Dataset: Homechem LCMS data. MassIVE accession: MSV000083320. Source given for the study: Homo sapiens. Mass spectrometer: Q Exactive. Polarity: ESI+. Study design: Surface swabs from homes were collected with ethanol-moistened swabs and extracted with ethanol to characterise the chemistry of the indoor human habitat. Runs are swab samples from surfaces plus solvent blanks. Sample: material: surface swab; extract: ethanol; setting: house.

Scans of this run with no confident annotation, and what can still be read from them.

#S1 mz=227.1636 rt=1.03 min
167.0703 (rel. 100); 151.1117 (rel. 93) C10H15O+ (loss of C3H8O2); 95.0492 (rel. 78) C6H7O+; 125.0963 (rel. 77); 181.0487 (rel. 74)
99.0440 (rel. 61) C5H7O2+; 181.0854 (rel. 59); 155.0703 (rel. 59) C8H11O3+ (loss of C5H12); 123.0804 (rel. 57); 149.0964 (rel. 54) C10H13O+ (loss of C3H10O2)
140.0467 (rel. 49); 135.0802 (rel. 47); 93.0698 (rel. 47) C7H9+; 209.0806 (rel. 46); 163.0748 (rel. 43)
151.0749 (rel. 40); 167.1066 (rel. 39) C10H15O2+ (loss of C3H8O); 111.0804 (rel. 38) C7H11O+; 107.0855 (rel. 38) C8H11+; 191.1068 (rel. 38)
125.0597 (rel. 35) C7H9O2+; 109.1009 (rel. 35) C8H13+; 121.1009 (rel. 34) C9H13+; 109.0642 (rel. 33) C7H9O+; 209.1164 (rel. 31)
121.0647 (rel. 28) C8H9O+; 163.1112 (rel. 28) C11H15O+ (loss of C2H8O2); 95.0853 (rel. 27) C7H11+; 83.0492 (rel. 27) C5H7O+; 99.0804 (rel. 27) C6H11O+
97.0648 (rel. 26) C6H9O+; 127.0755 (rel. 26) C7H11O2+; 79.0543 (rel. 26) C6H7+; 177.0544 (rel. 25); 139.0749 (rel. 25) C8H11O2+ (loss of C5H12O)
105.0698 (rel. 24) C8H9+
-> Likely formula C13H22O3 ([M+H]+, ion C13H23O3+). Estimated probability 0.93.

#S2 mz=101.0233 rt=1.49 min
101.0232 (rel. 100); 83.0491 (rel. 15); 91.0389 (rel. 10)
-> Ion formula probably C4H5O3+. A better scan would help confirm this.

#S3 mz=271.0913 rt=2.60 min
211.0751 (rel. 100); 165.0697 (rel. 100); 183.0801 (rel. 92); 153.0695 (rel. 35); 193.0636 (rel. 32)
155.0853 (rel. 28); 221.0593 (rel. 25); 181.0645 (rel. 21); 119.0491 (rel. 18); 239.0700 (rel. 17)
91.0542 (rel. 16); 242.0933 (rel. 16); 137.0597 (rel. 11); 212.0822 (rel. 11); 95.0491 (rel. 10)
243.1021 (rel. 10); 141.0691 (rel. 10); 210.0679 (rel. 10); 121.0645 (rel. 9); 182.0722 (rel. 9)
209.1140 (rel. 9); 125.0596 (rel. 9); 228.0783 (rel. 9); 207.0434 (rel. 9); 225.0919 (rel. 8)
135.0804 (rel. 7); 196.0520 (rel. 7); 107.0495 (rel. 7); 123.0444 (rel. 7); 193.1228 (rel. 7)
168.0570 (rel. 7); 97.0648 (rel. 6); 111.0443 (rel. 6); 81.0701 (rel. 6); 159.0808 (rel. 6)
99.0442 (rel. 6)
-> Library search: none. No confident formula. Low-mass fragments fit 155.0853 C12H11+, 141.0691 C11H9+, 125.0596 C7H9O2+, 123.0444 C7H7O2+, 111.0443 C6H7O2+, 107.0495 C7H7O+, 99.0442 C5H7O2+, 97.0648 C6H9O+, 95.0491 C6H7O+, 91.0542 C7H7+, 81.0701 C6H9+.

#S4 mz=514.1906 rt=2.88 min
181.0492 (rel. 100) C9H9O4+; 137.0594 (rel. 31) C8H9O2+; 325.0931 (rel. 11); 199.0595 (rel. 6) C9H11O5+; 155.0699 (rel. 6) C8H11O3+
343.1021 (rel. 5) C15H19O9+
-> [M+NH4]+ of C23H28O12; a weak lead is COc1cc(CO)ccc1OC1OC(COC(=O)c2cc(OC)c(O)c(OC)c2)C(O)C(O)C1O or something close to it. Likely class: Tannins. Estimated probability 0.58.
Ranked candidates for C23H28O12 [M+NH4]+: COc1cc(CO)ccc1OC1OC(COC(=O)c2cc(OC)c(O)c(OC)c2)C(O)C(O)C1O, p=0.58 | other, p=0.42

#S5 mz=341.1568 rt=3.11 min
341.1566 (rel. 100) C15H26NaO7+ (precursor); 267.1564 (rel. 13) C13H24NaO4+ (loss of C2H2O3); 323.1819 (rel. 6); 109.0645 (rel. 5) C7H9O+; 97.0647 (rel. 5) C6H9O+
99.0440 (rel. 4) C5H7O2+; 125.0958 (rel. 4); 135.0801 (rel. 4); 95.0490 (rel. 3) C6H7O+; 123.0801 (rel. 3)
107.0854 (rel. 3) C8H11+; 111.0804 (rel. 3) C7H11O+; 149.0957 (rel. 3) C10H13O+; 165.0908 (rel. 3) C10H13O2+; 95.0855 (rel. 3) C7H11+
287.1640 (rel. 3); 153.0909 (rel. 3) C9H13O2+; 137.0596 (rel. 3) C8H9O2+; 93.0697 (rel. 3) C7H9+; 305.1741 (rel. 2)
137.0957 (rel. 2) C9H13O+; 139.0750 (rel. 2) C8H11O2+; 163.1119 (rel. 2) C11H15O+; 151.0751 (rel. 2) C9H11O2+; 121.1010 (rel. 2) C9H13+
175.1113 (rel. 2) C12H15O+; 105.0697 (rel. 2) C8H9+; 127.0753 (rel. 2) C7H11O2+; 161.0959 (rel. 2) C11H13O+; 125.0592 (rel. 2) C7H9O2+
101.0594 (rel. 2) C5H9O2+; 81.0699 (rel. 2) C6H9+; 141.0909 (rel. 2) C8H13O2+; 85.0649 (rel. 2) C5H9O+; 323.1193 (rel. 2)
121.0645 (rel. 2) C8H9O+
-> Likely formula C15H26O7 ([M+Na]+, ion C15H26NaO7+). Another ion of the same compound would help confirm this. Estimated probability 0.88.

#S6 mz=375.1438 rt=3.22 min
317.1930 (rel. 100); 253.0852 (rel. 66) C16H13O3+; 137.0594 (rel. 54) C8H9O2+; 161.0592 (rel. 46) C10H9O2+; 311.0922 (rel. 34) C18H15O5+ (loss of C2H8O2)
357.1354 (rel. 33); 109.0648 (rel. 33) C7H9O+; 167.0702 (rel. 32) C9H11O3+; 81.0699 (rel. 31) C6H9+; 99.0441 (rel. 30) C5H7O2+
163.1118 (rel. 28) C11H15O+; 270.0896 (rel. 28); 109.1012 (rel. 27) C8H13+; 107.0856 (rel. 26) C8H11+; 125.0959 (rel. 25)
285.1125 (rel. 24) C17H17O4+ (loss of C3H6O3); 119.0858 (rel. 24) C9H11+; 149.0596 (rel. 23) C9H9O2+; 93.0698 (rel. 21) C7H9+; 145.1012 (rel. 20) C11H13+
165.0909 (rel. 19) C10H13O2+; 149.0965 (rel. 19) C10H13O+; 161.0958 (rel. 19) C11H13O+; 123.0801 (rel. 19); 95.0490 (rel. 19) C6H7O+
135.0804 (rel. 19); 83.0856 (rel. 18) C6H11+; 111.0803 (rel. 18) C7H11O+; 151.0757 (rel. 18) C9H11O2+; 177.0908 (rel. 17) C11H13O2+
325.1080 (rel. 17) C19H17O5+ (loss of CH6O2); 317.1583 (rel. 16); 137.0957 (rel. 16) C9H13O+; 189.1271 (rel. 15) C13H17O+; 283.0978 (rel. 15)
175.1113 (rel. 15) C12H15O+
-> Likely formula C20H22O7 ([M+H]+, ion C20H23O7+). Estimated probability 0.83.

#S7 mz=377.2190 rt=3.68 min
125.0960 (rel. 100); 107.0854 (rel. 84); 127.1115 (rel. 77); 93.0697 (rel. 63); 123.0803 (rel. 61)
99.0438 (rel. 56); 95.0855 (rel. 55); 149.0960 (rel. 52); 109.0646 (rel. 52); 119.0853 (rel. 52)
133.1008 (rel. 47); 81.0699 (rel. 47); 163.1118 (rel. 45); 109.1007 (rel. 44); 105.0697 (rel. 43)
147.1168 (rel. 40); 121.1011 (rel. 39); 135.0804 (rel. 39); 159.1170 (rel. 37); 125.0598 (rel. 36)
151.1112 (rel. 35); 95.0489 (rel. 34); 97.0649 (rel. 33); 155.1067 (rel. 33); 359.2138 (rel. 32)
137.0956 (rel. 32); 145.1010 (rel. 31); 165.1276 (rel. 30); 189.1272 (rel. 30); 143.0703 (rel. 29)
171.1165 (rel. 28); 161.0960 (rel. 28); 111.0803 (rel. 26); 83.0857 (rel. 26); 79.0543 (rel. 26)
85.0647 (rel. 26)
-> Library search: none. Candidate ion formulas, none certain: C17H34N2O5P+ 0.15. Low-mass fragments fit 171.1165 C13H15+, 165.1276 C11H17O+, 163.1118 C11H15O+, 159.1170 C12H15+, 155.1067 C9H15O2+, 149.0960 C10H13O+, 147.1168 C11H15+, 145.1010 C11H13+, 143.0703 C7H11O3+, 133.1008 C10H13+, 127.1115 C8H15O+, 125.0598 C7H9O2+, 121.1011 C9H13+, 119.0853 C9H11+, 111.0803 C7H11O+, 109.1007 C8H13+, 109.0646 C7H9O+, 107.0854 C8H11+, 105.0697 C8H9+, 99.0438 C5H7O2+, 97.0649 C6H9O+, 95.0855 C7H11+, 95.0489 C6H7O+, 93.0697 C7H9+, 85.0647 C5H9O+, 83.0857 C6H11+, 81.0699 C6H9+, 79.0543 C6H7+.

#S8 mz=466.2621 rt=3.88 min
213.1116 (rel. 100) C11H17O4+; 431.2261 (rel. 86) C21H35O9+ (loss of H2O + NH3); 227.1273 (rel. 52) C12H19O4+; 109.1010 (rel. 51) C8H13+; 175.0963 (rel. 50) C8H15O4+
245.1381 (rel. 46) C12H21O5+; 173.1169 (rel. 46) C9H17O3+; 83.0856 (rel. 45) C6H11+; 95.0855 (rel. 39) C7H11+; 231.1222 (rel. 36) C11H19O5+
189.1119 (rel. 33) C9H17O4+; 261.1327 (rel. 33) C12H21O6+; 125.0958 (rel. 32); 413.2166 (rel. 31) C21H33O8+ (loss of 2 H2O + NH3); 111.0801 (rel. 28) C7H11O+
275.1484 (rel. 27) C13H23O6+; 157.0858 (rel. 26) C8H13O3+; 155.1064 (rel. 22) C9H15O2+; 159.1012 (rel. 21) C8H15O3+; 97.1009 (rel. 21) C7H13+
141.0908 (rel. 15) C8H13O2+; 385.2216 (rel. 14) C20H33O7+ (loss of CH7NO3); 139.0750 (rel. 14) C8H11O2+; 229.1430 (rel. 14) C12H21O4+; 171.1015 (rel. 12) C9H15O3+
123.0799 (rel. 7); 129.0908 (rel. 7) C7H13O2+; 107.0854 (rel. 7) C8H11+; 243.1222 (rel. 7) C12H19O5+; 119.0857 (rel. 6) C9H11+
81.0697 (rel. 6) C6H9+; 446.0256 (rel. 6); 97.0648 (rel. 6) C6H9O+; 257.1373 (rel. 6) C13H21O5+; 93.0695 (rel. 5) C7H9+
95.0485 (rel. 5) C6H7O+
-> Ion formula probably C21H40NO10+.

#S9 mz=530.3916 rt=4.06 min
103.0752 (rel. 100) C5H11O2+; 117.0907 (rel. 42) C6H13O2+; 89.0597 (rel. 38) C4H9O2+; 161.1169 (rel. 34) C8H17O3+; 101.0594 (rel. 27) C5H9O2+
147.1015 (rel. 25) C7H15O3+; 219.1589 (rel. 18) C11H23O4+; 115.0752 (rel. 15) C6H11O2+; 205.1431 (rel. 11) C10H21O4+; 175.1328 (rel. 10) C9H19O3+
513.3608 (rel. 9) C25H53O10+ (loss of NH3); 167.1062 (rel. 7) C10H15O2+; 183.1012 (rel. 6) C10H15O3+; 125.0962 (rel. 6); 143.1067 (rel. 6) C8H15O2+
165.0904 (rel. 6) C10H13O2+; 87.0441 (rel. 5) C4H7O2+; 477.2838 (rel. 5); 99.0438 (rel. 5) C5H7O2+; 107.0853 (rel. 5) C8H11+
149.0957 (rel. 5) C10H13O+; 263.1863 (rel. 5); 153.0909 (rel. 4) C9H13O2+; 99.0802 (rel. 4) C6H11O+; 121.1007 (rel. 4) C9H13+
97.0645 (rel. 4) C6H9O+; 123.0802 (rel. 4); 95.0853 (rel. 4) C7H11+
-> Likely formula C25H52O10 ([M+NH4]+, ion C25H56NO10+). A better scan would help confirm this. Estimated probability 0.77.

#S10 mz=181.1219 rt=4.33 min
93.0698 (rel. 100) C7H9+ (loss of C4H8O2); 121.1010 (rel. 80) C9H13+ (loss of C2H4O2); 107.0854 (rel. 64) C8H11+ (loss of C3H6O2); 135.0803 (rel. 62); 79.0543 (rel. 38) C6H7+
181.1217 (rel. 32) C11H17O2+ (precursor); 163.1115 (rel. 29) C11H15O+ (loss of H2O); 135.1166 (rel. 24) C10H15+ (loss of CH2O2); 163.0754 (rel. 19); 91.0541 (rel. 18) C7H7+ (loss of C4H10O2)
111.0439 (rel. 18) C6H7O2+ (loss of C5H10); 145.1010 (rel. 14) C11H13+ (loss of 2 H2O); 117.0699 (rel. 11) C9H9+ (loss of C2H8O2); 81.0700 (rel. 11) C6H9+; 121.0646 (rel. 11) C8H9O+ (loss of C3H8O)
95.0492 (rel. 10) C6H7O+ (loss of C5H10O); 125.0594 (rel. 10) C7H9O2+ (loss of C4H8); 95.0854 (rel. 10) C7H11+ (loss of C4H6O2); 119.0853 (rel. 8) C9H11+ (loss of C2H6O2); 83.0492 (rel. 7) C5H7O+ (loss of C6H10O)
111.0804 (rel. 7) C7H11O+ (loss of C4H6O); 153.0908 (rel. 7) C9H13O2+ (loss of C2H4); 139.0752 (rel. 6) C8H11O2+ (loss of C3H6); 105.0698 (rel. 5) C8H9+ (loss of C3H8O2); 109.0646 (rel. 5) C7H9O+ (loss of C4H8O)
107.0489 (rel. 5) C7H7O+ (loss of C4H10O); 123.0438 (rel. 5) C7H7O2+ (loss of C4H10); 149.0596 (rel. 4); 153.0544 (rel. 4); 123.0803 (rel. 4)
-> Composition C11H17O2+; not identified further. A better scan would help confirm this. Estimated probability 0.98.

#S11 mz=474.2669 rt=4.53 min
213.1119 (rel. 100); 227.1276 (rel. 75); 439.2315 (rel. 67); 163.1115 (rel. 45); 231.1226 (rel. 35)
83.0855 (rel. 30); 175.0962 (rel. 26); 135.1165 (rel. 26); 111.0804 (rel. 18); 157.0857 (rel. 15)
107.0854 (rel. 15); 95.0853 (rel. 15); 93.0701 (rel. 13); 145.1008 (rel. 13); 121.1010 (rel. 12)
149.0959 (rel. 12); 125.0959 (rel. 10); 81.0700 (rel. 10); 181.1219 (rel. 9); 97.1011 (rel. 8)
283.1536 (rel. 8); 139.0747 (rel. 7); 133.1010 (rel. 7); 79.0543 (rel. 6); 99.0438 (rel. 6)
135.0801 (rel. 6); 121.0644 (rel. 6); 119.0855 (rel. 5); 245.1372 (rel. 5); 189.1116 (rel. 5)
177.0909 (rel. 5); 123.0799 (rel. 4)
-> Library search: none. Candidate ion formulas, none certain: C23H40NO9+ 0.21. Low-mass fragments fit 163.1115 C11H15O+, 157.0857 C8H13O3+, 149.0959 C10H13O+, 145.1008 C11H13+, 135.1165 C10H15+, 133.1010 C10H13+, 121.1010 C9H13+, 121.0644 C8H9O+, 119.0855 C9H11+, 111.0804 C7H11O+, 107.0854 C8H11+, 99.0438 C5H7O2+, 97.1011 C7H13+, 95.0853 C7H11+, 93.0701 C7H9+, 83.0855 C6H11+, 81.0700 C6H9+, 79.0543 C6H7+.

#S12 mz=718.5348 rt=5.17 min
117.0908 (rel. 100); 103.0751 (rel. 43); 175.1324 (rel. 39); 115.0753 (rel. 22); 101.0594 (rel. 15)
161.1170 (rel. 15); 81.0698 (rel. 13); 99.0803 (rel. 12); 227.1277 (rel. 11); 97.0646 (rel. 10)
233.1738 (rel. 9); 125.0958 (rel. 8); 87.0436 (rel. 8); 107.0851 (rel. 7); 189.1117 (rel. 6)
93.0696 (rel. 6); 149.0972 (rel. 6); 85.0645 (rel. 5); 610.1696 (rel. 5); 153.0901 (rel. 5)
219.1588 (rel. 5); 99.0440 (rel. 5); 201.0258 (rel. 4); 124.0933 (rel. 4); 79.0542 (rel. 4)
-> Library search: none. Candidate ion formulas, none certain: C39H77NO8P+ 0.43; C41H72N3O7+ 0.15. Low-mass fragments fit 161.1170 C8H17O3+, 117.0908 C6H13O2+, 115.0753 C6H11O2+, 107.0851 C8H11+, 103.0751 C5H11O2+, 101.0594 C5H9O2+, 99.0803 C6H11O+, 97.0646 C6H9O+, 93.0696 C7H9+, 87.0436 C4H7O2+, 85.0645 C5H9O+, 81.0698 C6H9+.

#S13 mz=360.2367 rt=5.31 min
127.0751 (rel. 100) C7H11O2+; 109.0646 (rel. 42) C7H9O+; 315.1802 (rel. 39) C16H27O6+ (loss of C2H7N); 137.0596 (rel. 32) C8H9O2+; 125.0957 (rel. 29)
81.0698 (rel. 28) C6H9+; 155.1065 (rel. 27) C9H15O2+; 97.1010 (rel. 21) C7H13+; 153.0910 (rel. 18) C9H13O2+; 189.1121 (rel. 12) C9H17O4+
173.0806 (rel. 11) C8H13O4+; 107.0853 (rel. 10) C8H11+; 135.0805 (rel. 10); 217.1427 (rel. 10) C11H21O4+; 155.0704 (rel. 10) C8H11O3+
85.0282 (rel. 9) C4H5O2+; 119.0856 (rel. 8) C9H11+; 79.0539 (rel. 7) C6H7+; 83.0853 (rel. 7) C6H11+; 297.1707 (rel. 7)
85.0646 (rel. 6) C5H9O+; 109.1011 (rel. 6) C8H13+; 350.0103 (rel. 6); 160.1707 (rel. 5)
-> Ion formula probably C18H34NO6+. Estimated probability 0.61.

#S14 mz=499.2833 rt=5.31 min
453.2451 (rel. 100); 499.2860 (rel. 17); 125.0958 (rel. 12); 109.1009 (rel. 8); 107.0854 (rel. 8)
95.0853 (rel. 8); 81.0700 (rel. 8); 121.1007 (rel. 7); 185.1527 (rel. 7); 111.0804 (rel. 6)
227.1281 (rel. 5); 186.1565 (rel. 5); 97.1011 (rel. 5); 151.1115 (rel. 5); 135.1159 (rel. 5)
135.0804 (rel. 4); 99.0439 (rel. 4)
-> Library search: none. No confident formula. Low-mass fragments fit 151.1115 C10H15O+, 121.1007 C9H13+, 111.0804 C7H11O+, 109.1009 C8H13+, 107.0854 C8H11+, 97.1011 C7H13+, 95.0853 C7H11+, 81.0700 C6H9+.

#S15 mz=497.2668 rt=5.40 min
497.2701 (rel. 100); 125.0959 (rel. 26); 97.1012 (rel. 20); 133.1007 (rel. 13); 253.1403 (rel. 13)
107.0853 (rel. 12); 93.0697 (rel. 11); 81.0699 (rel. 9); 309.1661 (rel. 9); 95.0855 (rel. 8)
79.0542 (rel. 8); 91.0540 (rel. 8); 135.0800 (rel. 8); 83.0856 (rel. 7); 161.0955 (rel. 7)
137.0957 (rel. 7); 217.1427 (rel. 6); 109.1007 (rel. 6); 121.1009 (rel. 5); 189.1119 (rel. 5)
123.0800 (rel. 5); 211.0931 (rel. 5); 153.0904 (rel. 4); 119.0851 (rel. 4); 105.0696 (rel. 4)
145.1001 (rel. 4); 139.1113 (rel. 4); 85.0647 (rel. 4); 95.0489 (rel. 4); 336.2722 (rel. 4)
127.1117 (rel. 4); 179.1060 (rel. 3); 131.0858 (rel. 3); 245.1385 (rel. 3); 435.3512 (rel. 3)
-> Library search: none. No confident formula. Low-mass fragments fit 139.1113 C9H15O+, 137.0957 C9H13O+, 133.1007 C10H13+, 131.0858 C10H11+, 127.1117 C8H15O+, 121.1009 C9H13+, 119.0851 C9H11+, 109.1007 C8H13+, 107.0853 C8H11+, 105.0696 C8H9+, 97.1012 C7H13+, 95.0855 C7H11+, 95.0489 C6H7O+, 93.0697 C7H9+, 91.0540 C7H7+, 85.0647 C5H9O+, 83.0856 C6H11+, 81.0699 C6H9+, 79.0542 C6H7+.

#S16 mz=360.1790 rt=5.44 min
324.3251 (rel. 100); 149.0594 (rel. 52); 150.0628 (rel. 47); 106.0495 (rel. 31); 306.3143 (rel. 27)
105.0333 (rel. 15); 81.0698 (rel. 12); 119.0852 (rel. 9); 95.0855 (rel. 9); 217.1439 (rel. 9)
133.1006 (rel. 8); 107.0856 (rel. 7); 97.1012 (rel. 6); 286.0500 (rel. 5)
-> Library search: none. No confident formula. Low-mass fragments fit 133.1006 C10H13+, 119.0852 C9H11+, 107.0856 C8H11+, 106.0495 C3H8NO3+, 97.1012 C7H13+, 95.0855 C7H11+, 81.0698 C6H9+.
